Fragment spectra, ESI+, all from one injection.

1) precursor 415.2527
258.0638 (41), 256.1728 (48), 194.9821 (45), 161.1020 (37), 133.0858 (437, C6H13O3+), 116.0704 (48), 89.0597 (999, C4H9O2+), 84.0807 (45), 72.0813 (42)
Annotation: [M+H]+ of C18H38O10, probably Nonaethylene glycol, OCCOCCOCCOCCOCCOCCOCCOCCOCCO. It comes off at 2.6 min.
Possible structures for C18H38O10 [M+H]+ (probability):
Nonaethylene glycol, OCCOCCOCCOCCOCCOCCOCCOCCOCCO (72%)
none of these (28%)

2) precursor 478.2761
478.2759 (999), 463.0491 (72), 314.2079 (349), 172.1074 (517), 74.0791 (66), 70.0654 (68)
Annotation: Small ions: 172.1074 C7H14N3O2+, 70.0654 C4H8N+. It comes off at 2.5 min.

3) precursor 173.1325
173.1324 (999, precursor), 158.1090 (164, C12H14+•), 158.0776 (23), 150.0139 (108), 149.9404 (67), 149.0723 (27), 148.9769 (27), 146.0596 (18), 145.1010 (478, C11H13+ (loss of C2H4)), 145.0650 (29), 144.0931 (62, C11H12+•), 143.0853 (32, C11H11+ (loss of C2H6)), 137.0540 (20), 132.0030 (19), 131.9298 (16), 131.0854 (164, C10H11+ (loss of C3H6)), 130.9664 (21), 122.0192 (90), 117.0695 (31, C9H9+ (loss of C4H8)), 105.0695 (23, C8H9+ (loss of C5H8)), 90.9032 (24), 84.0809 (25)
Annotation: The ion is C13H17+. A better scan would help confirm this. It comes off at 2.6 min.

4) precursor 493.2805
493.2808 (999, precursor), 464.2545 (67, C27H34N3O4+ (loss of CH3N)), 443.3417 (44), 348.1595 (47, C22H22NO3+ (loss of C6H15N3O)), 330.1962 (44, C22H24N3+ (loss of C6H13NO4)), 265.0860 (458, C17H13O3+), 251.0702 (222, C16H11O3+), 229.2021 (61, C11H25N4O+), 155.1179 (373, C8H15N2O+), 140.1323 (40), 129.1389 (63, C7H17N2+), 120.0567 (76, C8H8O+•), 119.0489 (147, C8H7O+), 112.1123 (91, C7H14N+), 100.0758 (62, C5H10NO+), 99.1376 (38), 98.0966 (198, C6H12N+), 84.0806 (45, C5H10N+), 79.0888 (34), 72.9922 (35, C2HO3+), 68.0650 (37)
Annotation: [M+H]+ of C28H36N4O4; a weak lead is O=C1C2c3cc(ccc3OC2c2ccc(O)cc2)C2CC(O)=NCCCN1CCCCNCCCN2 or something close to it. It comes off at 2.6 min.
Possible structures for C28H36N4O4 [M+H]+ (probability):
O=C1C2c3cc(ccc3OC2c2ccc(O)cc2)C2CC(O)=NCCCN1CCCCNCCCN2 (35%)
O=C1CC2NCCCNCCCCN(CCCN1)C(=O)C=Cc1ccc(O)c(c1)Oc1ccc2cc1 (12%)
O=C1CC2NCCCNCCCCN(CCCN1)C(=O)C1c3c(cccc32)OC1c1ccc(O)cc1 (11%)
O=C1CC2NCCCCNCCCN(CCCN1)C(=O)C1c3cc2ccc3OC1c1ccc(O)cc1 (6%)
none of these (36%)

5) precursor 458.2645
458.2652 (856, precursor), 441.2419 (233), 294.2181 (52, C16H28N3O2+ (loss of C9H8O3)), 222.1124 (408, C12H16NO3+), 206.1176 (999, C12H16NO2+), 205.1341 (214, C12H17N2O+), 107.0493 (75, C7H7O+), 86.0965 (58, C5H12N+), 72.0809 (738, C4H10N+), 70.0655 (82, C4H8N+)
Annotation: The ion is C25H36N3O5+. Likely class: Phenols. A better scan would help confirm this. It comes off at 2.6 min.

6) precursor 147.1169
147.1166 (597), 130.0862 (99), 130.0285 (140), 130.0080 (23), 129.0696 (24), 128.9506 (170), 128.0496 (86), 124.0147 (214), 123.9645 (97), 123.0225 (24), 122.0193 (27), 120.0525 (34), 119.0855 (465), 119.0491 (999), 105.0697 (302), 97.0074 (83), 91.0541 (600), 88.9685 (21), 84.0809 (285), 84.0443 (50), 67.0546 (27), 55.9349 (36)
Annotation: Losses from the precursor: C2H4 to 119.0855, C3H6 to 105.0697, C4H8 to 91.0541. Small ions: 119.0855 C9H11+, 105.0697 C8H9+, 91.0541 C7H7+. Commonly read as 91.0541 (benzyl or tropylium), though other structures fit. It comes off at 2.6 min.

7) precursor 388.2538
371.2267 (150, C16H35O9+ (loss of NH3)), 221.1366 (25), 177.1117 (177, C8H17O4+), 133.0858 (551, C6H13O3+), 130.0858 (29), 89.0597 (999, C4H9O2+), 84.0810 (37)
Annotation: [M+NH4]+ of C16H34O9, probably Octaethylene glycol, OCCOCCOCCOCCOCCOCCOCCOCCO. It comes off at 2.5 min.
Possible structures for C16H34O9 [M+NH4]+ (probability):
Octaethylene glycol, OCCOCCOCCOCCOCCOCCOCCOCCO (90%)
none of these (10%)

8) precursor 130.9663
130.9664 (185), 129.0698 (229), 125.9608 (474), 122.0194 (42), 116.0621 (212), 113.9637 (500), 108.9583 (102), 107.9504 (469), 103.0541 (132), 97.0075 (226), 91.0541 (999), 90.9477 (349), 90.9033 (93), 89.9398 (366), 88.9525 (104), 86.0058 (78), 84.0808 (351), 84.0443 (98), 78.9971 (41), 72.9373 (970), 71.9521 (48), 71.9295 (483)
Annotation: Likely inorganic or metal-containing ion. It comes off at 2.7 min.

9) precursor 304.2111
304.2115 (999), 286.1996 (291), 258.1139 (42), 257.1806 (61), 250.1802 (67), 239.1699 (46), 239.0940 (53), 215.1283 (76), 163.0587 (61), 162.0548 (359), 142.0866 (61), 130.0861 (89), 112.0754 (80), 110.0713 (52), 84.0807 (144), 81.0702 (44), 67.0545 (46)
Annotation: Ion C15H30NO5+, likely [M+H]+ of C15H29NO5; structure open. It comes off at 2.7 min.

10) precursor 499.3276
499.3273 (999, precursor), 482.3005 (67, C28H40N3O4+ (loss of NH3)), 469.2861 (20), 425.2407 (32), 351.2754 (26), 277.1898 (164, C16H25N2O2+), 220.1332 (26), 206.1174 (782, C12H16NO2+), 205.1337 (87, C12H17N2O+), 156.0762 (23), 149.0598 (25), 144.1059 (18), 130.1409 (19), 129.1385 (507, C7H17N2+), 112.1119 (853, C7H14N+), 107.0490 (99, C7H7O+), 84.0808 (167, C5H10N+), 72.0811 (31), 70.0652 (18), 63.0168 (19), 58.0655 (70, C3H8N+)
Annotation: [M+H]+ of C28H42N4O4; a weak lead is O=C(CCc1ccccc1O)NCCCNCCCCNCCCNC(=O)CCc1ccccc1O or something close to it. It comes off at 2.5 min.
Possible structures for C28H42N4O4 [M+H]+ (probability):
O=C(CCc1ccccc1O)NCCCNCCCCNCCCNC(=O)CCc1ccccc1O (17%)
NCCCNCCCCN(CCCNC(=O)CCc1ccc(O)cc1)C(=O)CCc1ccc(O)cc1 (in silico) (7%)
O=C(CCc1ccc(O)cc1)NCCCNCCCCNCCCNC(=O)CCc1ccc(O)cc1 (4%)
none of these (72%)

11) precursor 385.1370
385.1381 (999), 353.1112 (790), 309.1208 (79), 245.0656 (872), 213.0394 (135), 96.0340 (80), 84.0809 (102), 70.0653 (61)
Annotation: Losses from the precursor: CH4O to 353.1112. Small ions: 84.0809 C5H10N+, 70.0653 C4H8N+. Ranked ion formulas (unconfirmed): C15H26KN2O7+ (score 0.33, explains 100%). It comes off at 2.7 min.

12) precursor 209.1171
209.1169 (563, precursor), 191.1064 (645, C12H15O2+ (loss of H2O)), 173.0963 (31), 167.1067 (242, C10H15O2+ (loss of C2H2O)), 163.1116 (716, C11H15O+ (loss of CH2O2)), 149.0960 (999, C10H13O+ (loss of C2H4O2)), 149.0596 (63, C9H9O2+ (loss of C3H8O)), 147.0802 (91, C10H11O+ (loss of C2H6O2)), 145.1010 (665, C11H13+ (loss of CH2O2 + H2O)), 135.1166 (438, C10H15+ (loss of C2H2O3)), 131.0854 (422, C10H11+ (loss of C2H6O3)), 129.0699 (52, C10H9+ (loss of C2H8O3)), 121.1011 (407, C9H13+ (loss of C3H4O3)), 119.0856 (106, C9H11+ (loss of C3H6O3)), 107.0855 (119, C8H11+ (loss of C4H6O3)), 107.0493 (59, C7H7O+ (loss of C5H10O2)), 95.0853 (60, C7H11+ (loss of C5H6O3)), 93.0697 (96, C7H9+ (loss of C5H8O3)), 91.0540 (30), 81.0700 (49, C6H9+ (loss of C6H8O3)), 79.0544 (97, C6H7+ (loss of C6H10O3)), 67.0545 (86, C5H7+ (loss of C7H10O3))
Annotation: [M+H-H2O]+ of C12H18O4; a weak lead is 12-hydroxyjasmonic acid, O=C(O)CC1CCC(=O)C1CC=CCCO or something close to it. It comes off at 2.7 min.
Possible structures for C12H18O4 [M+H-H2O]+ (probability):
12-hydroxyjasmonic acid, O=C(O)CC1CCC(=O)C1CC=CCCO (22%)
4'-hydroxyjasmonic acid, CC(O)C=CCC1C(=O)CCC1CC(=O)O (6%)
none of these (72%)

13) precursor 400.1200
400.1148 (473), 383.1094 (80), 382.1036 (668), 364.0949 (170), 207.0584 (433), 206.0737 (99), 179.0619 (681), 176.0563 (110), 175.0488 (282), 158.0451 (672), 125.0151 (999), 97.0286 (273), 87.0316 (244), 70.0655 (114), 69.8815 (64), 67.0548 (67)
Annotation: Ion formula probably C15H23NNaO10+. This ion alone may not settle the call. It comes off at 2.6 min.

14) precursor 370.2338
370.2337 (999, precursor), 324.2279 (193, C17H30N3O3+ (loss of CH2O2)), 224.1559 (30), 188.0993 (36), 180.0014 (33), 162.9149 (28), 161.1674 (35), 156.0770 (186, C6H10N3O2+), 146.0606 (31, C9H8NO+), 110.0711 (427, C5H8N3+), 88.0889 (30), 84.0806 (50, C5H10N+), 83.9390 (27)
Annotation: Ion formula probably C18H32N3O5+. It comes off at 2.6 min.

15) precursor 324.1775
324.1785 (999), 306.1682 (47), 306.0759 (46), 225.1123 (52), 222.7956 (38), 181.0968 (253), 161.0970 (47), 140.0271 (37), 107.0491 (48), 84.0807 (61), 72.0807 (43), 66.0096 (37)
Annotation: Ion formula probably C15H27NNaO5+. A better scan would help confirm this. It comes off at 2.6 min.

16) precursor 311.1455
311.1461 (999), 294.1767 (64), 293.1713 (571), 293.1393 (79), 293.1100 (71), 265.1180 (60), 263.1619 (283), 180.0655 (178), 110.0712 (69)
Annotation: Ion formula probably C14H24NaO6+. A better scan would help confirm this. It comes off at 2.6 min.

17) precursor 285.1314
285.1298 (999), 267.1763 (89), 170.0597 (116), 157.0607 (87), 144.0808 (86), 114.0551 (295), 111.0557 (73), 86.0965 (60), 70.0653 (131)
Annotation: Small ions: 144.0808 C10H10N+, 114.0551 C5H8NO2+, 111.0557 C5H7N2O+, 86.0965 C5H12N+, 70.0653 C4H8N+. Commonly read as 86.0965 (leucine or isoleucine immonium), 70.0653 (proline immonium), though other structures fit. It comes off at 2.5 min.

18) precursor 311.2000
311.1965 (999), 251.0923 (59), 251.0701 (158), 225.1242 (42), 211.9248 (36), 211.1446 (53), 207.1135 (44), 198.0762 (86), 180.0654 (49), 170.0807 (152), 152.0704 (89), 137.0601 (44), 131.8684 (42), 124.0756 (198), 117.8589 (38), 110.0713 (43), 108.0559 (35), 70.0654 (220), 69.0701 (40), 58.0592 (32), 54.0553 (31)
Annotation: Small ions: 137.0601 C8H9O2+, 110.0713 C5H8N3+, 70.0654 C4H8N+, 69.0701 C5H9+. Commonly read as 110.0713 (histidine immonium), 70.0654 (proline immonium), though other structures fit. It comes off at 2.5 min.

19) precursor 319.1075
319.1072 (999, precursor), 304.0837 (235, C18H12N2O3+•), 173.0953 (39), 149.0596 (126, C9H9O2+ (loss of C10H6N2O)), 84.0808 (36)
Annotation: Ion formula probably C19H15N2O3+. It comes off at 2.6 min.

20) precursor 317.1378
300.1445 (37), 299.1271 (310, C18H19O4+ (loss of H2O)), 271.1079 (46), 259.1732 (81), 258.1700 (434), 222.1487 (43), 189.0907 (40, C12H13O2+ (loss of C6H8O3)), 176.0791 (29), 175.0753 (709, C11H11O2+ (loss of C7H10O3)), 163.0746 (162, C10H11O2+ (loss of C8H10O3)), 161.0596 (33), 151.0752 (46, C9H11O2+ (loss of C9H10O3)), 149.0599 (268, C9H9O2+ (loss of C9H12O3)), 140.1081 (26), 137.0597 (117, C8H9O2+ (loss of C10H12O3)), 133.0647 (40, C9H9O+ (loss of C9H12O4)), 123.0802 (90, C8H11O+ (loss of C10H10O4)), 123.0439 (999, C7H7O2+ (loss of C11H14O3)), 105.0693 (38), 100.0756 (27), 95.0857 (32), 86.0965 (27)
Annotation: Ion formula probably C18H21O5+. It comes off at 2.5 min.

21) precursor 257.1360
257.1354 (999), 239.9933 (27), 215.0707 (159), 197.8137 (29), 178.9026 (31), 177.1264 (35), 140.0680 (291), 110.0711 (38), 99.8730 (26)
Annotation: Ion formula probably C16H18NO2+. What was isolated is the M+1 isotope of that ion. It comes off at 2.6 min.

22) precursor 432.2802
415.2533 (114, C18H39O10+ (loss of NH3)), 177.1120 (140, C8H17O4+), 133.0857 (638, C6H13O3+), 131.0706 (21), 89.0597 (999, C4H9O2+), 87.0440 (50, C4H7O2+)
Annotation: [M+NH4]+ of C18H38O10, probably Nonaethylene glycol, OCCOCCOCCOCCOCCOCCOCCOCCOCCO. It comes off at 2.6 min.
Possible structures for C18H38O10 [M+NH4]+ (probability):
Nonaethylene glycol, OCCOCCOCCOCCOCCOCCOCCOCCOCCO (88%)
none of these (12%)

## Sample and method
Species: Mus musculus
Instrument: Q Exactive
Sample metadata: treatment: MV; sleep: sleep deprivation; latitude and longitude as deposited: 42.06 N, 87.67 W; method: C18 reverse phase, positive mode, Q Exactive; strain: C57BL/6N; material: stool; time: surgery; extract: methanol-water (1:1)
Project: ONR Primary - Stool
Accession: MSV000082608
